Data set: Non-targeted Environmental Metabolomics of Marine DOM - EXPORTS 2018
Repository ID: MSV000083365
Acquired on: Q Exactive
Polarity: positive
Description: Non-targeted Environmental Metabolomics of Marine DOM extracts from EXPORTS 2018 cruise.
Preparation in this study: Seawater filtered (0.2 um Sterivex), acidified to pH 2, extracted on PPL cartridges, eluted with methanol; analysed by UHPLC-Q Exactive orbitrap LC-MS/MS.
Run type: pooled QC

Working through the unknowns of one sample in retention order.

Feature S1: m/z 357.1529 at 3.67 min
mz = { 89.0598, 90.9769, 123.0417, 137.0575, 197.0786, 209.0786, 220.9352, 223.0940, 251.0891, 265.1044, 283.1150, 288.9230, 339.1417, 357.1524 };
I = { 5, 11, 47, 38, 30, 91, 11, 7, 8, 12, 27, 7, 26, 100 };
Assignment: Ion formula probably C15H26NaO8+. Estimated probability 0.65.
Peak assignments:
- 89.0598: C4H9O2+
- 197.0786: C8H14NaO4+ loss of C7H12O4
- 209.0786: C9H14NaO4+ loss of C6H12O4
- 223.0940: C10H16NaO4+ loss of C5H10O4
- 251.0891: C11H16NaO5+ loss of C4H10O3
- 265.1044: C12H18NaO5+ loss of C3H8O3
- 283.1150: C12H20NaO6+ loss of C3H6O2
- 339.1417: C15H24NaO7+ loss of H2O
- 357.1524: C15H26NaO8+ (precursor)

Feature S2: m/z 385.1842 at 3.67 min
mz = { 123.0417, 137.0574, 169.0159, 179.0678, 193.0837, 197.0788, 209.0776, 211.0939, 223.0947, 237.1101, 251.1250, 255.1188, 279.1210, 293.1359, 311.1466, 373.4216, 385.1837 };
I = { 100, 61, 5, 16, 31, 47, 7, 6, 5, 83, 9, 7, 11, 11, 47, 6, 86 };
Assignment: Ion formula probably C17H30NaO8+. Estimated probability 0.62.
Peak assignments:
- 193.0837: C9H14NaO3+ loss of C8H16O5
- 197.0788: C8H14NaO4+ loss of C9H16O4
- 209.0776: C9H14NaO4+ loss of C8H16O4
- 211.0939: C9H16NaO4+ loss of C8H14O4
- 223.0947: C10H16NaO4+ loss of C7H14O4
- 237.1101: C11H18NaO4+ loss of C6H12O4
- 251.1250: C12H20NaO4+ loss of C5H10O4
- 279.1210: C13H20NaO5+ loss of C4H10O3
- 293.1359: C14H22NaO5+ loss of C3H8O3
- 311.1466: C14H24NaO6+ loss of C3H6O2
- 385.1837: C17H30NaO8+ (precursor)

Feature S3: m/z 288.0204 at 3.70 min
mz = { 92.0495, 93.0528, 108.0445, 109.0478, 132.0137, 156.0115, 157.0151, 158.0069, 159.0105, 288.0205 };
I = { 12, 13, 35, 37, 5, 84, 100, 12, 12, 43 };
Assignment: Likely Cc1onc(NS(=O)(=O)c2ccc(N)cc2)c1Cl (C10H10ClN3O3S, [M+H]+). Estimated probability 0.73.
Peak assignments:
- 92.0495: C6H6N+ loss of C4H5ClN2O3S
- 108.0445: C6H6NO+ loss of C4H5ClN2O2S
- 156.0115: C6H6NO2S+ loss of C4H5ClN2O
- 159.0105: C6H7O3S+ loss of C4H4ClN3
- 288.0205: C10H11ClN3O3S+ (precursor)
Ranked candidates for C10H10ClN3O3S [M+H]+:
- 73% Cc1onc(NS(=O)(=O)c2ccc(N)cc2)c1Cl
- 27% not listed

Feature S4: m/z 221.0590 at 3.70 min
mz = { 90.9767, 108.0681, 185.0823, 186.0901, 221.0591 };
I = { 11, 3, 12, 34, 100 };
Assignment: Ion C10H10ClN4+, likely [M+H]+ of C10H9ClN4; structure open. Estimated probability 0.87.
Peak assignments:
- 185.0823: C10H9N4+ loss of HCl
- 186.0901: C10H10N4+•
- 221.0591: C10H10ClN4+ (precursor)
Ranked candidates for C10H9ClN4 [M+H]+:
- 7% 4-N-(6-chloropyridazin-3-yl)benzene-1,4-diamine, Nc1ccc(Nc2ccc(Cl)nn2)cc1
- 6% Nc1ccc(Nc2nccc(Cl)n2)cc1 (in silico)
- 6% 4-N-(5-chloropyrimidin-2-yl)benzene-1,4-diamine, Nc1ccc(Nc2ncc(Cl)cn2)cc1
- 81% not listed

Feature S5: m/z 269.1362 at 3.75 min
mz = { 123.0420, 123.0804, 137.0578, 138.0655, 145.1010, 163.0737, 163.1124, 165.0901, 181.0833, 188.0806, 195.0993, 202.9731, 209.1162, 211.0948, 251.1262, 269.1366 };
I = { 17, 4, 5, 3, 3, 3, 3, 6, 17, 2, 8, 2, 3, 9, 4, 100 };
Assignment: Ion C12H22NaO5+, likely [M+Na]+ of C12H22O5; structure open. Estimated probability 0.84.
Peak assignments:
- 145.1010: C11H13+ loss of CH9NaO5
- 163.0737: C8H12NaO2+ loss of C4H10O3
- 163.1124: C11H15O+ loss of CH7NaO4
- 181.0833: C8H14NaO3+ loss of C4H8O2
- 195.0993: C9H16NaO3+ loss of C3H6O2
- 211.0948: C9H16NaO4+ loss of C3H6O
- 251.1262: C12H20NaO4+ loss of H2O
- 269.1366: C12H22NaO5+ (precursor)

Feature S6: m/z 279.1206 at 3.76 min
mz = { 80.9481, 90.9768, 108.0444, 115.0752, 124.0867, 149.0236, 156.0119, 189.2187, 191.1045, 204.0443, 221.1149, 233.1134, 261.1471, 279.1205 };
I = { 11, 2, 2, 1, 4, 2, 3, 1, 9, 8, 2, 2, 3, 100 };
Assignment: Composition C13H20NaO5+; not identified further. Another ion of the same compound would help confirm this.

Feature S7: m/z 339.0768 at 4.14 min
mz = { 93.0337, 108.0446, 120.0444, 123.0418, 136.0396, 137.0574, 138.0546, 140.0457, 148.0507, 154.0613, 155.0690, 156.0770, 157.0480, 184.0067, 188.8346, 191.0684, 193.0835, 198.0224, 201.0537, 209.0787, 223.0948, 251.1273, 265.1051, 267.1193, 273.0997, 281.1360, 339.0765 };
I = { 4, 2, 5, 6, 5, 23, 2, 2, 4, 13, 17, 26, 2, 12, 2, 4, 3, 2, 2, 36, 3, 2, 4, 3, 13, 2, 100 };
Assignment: [M+H]+ of C13H14N4O5S; a weak lead is COc1cc(NS(=O)(=O)c2ccc(NC=O)cc2)nc(OC)n1 or something close to it. Likely class: Benzene and substituted derivatives. Estimated probability 0.52.
Peak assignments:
- 93.0337: C6H5O+
- 108.0446: C6H6NO+
- 120.0444: C7H6NO+
- 136.0396: C7H6NO2+
- 138.0546: C7H8NO2+
- 140.0457: C5H6N3O2+ loss of C8H9NO3S
- 148.0507: C7H6N3O+ loss of C6H9NO4S
- 154.0613: C6H8N3O2+ loss of C7H7NO3S
- 155.0690: C6H9N3O2+•
- 156.0770: C6H10N3O2+ loss of C7H5NO3S
- 184.0067: C7H6NO3S+ loss of C6H9N3O2
- 191.0684: C9H9N3O2+•
- 198.0224: C8H8NO3S+ loss of C5H7N3O2
- 209.0787: C9H11N3O3+•
- 265.1051: C12H15N3O4+•
- 339.0765: C13H15N4O5S+ (precursor)
Ranked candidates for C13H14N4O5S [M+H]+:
- 35% COc1cc(NS(=O)(=O)c2ccc(NC=O)cc2)nc(OC)n1
- 5% COc1cc(OC)nc(NS(=O)(=O)c2ccc(NC=O)cc2)n1 (in silico)
- 60% not listed

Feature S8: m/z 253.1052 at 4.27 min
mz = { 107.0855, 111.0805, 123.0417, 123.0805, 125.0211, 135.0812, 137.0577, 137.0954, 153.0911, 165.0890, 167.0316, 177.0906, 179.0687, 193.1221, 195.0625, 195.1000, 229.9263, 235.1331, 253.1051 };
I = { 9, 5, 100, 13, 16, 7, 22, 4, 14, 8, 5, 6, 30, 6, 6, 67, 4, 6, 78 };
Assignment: Ion C11H18NaO5+, likely [M+Na]+ of C11H18O5; structure open. Estimated probability 0.83.
Peak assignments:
- 107.0855: C8H11+ loss of C3H7NaO5
- 111.0805: C7H11O+ loss of C4H7NaO4
- 125.0211: C4H6NaO3+ loss of C7H12O2
- 135.0812: C9H11O+ loss of C2H7NaO4
- 137.0954: C9H13O+ loss of C2H5NaO4
- 153.0911: C9H13O2+ loss of C2H5NaO3
- 165.0890: C8H14NaO2+ loss of C3H4O3
- 167.0316: C6H8NaO4+ loss of C5H10O
- 177.0906: C11H13O2+ loss of H5NaO3
- 195.0625: C8H12NaO4+ loss of C3H6O
- 195.1000: C9H16NaO3+ loss of C2H2O2
- 253.1051: C11H18NaO5+ (precursor)
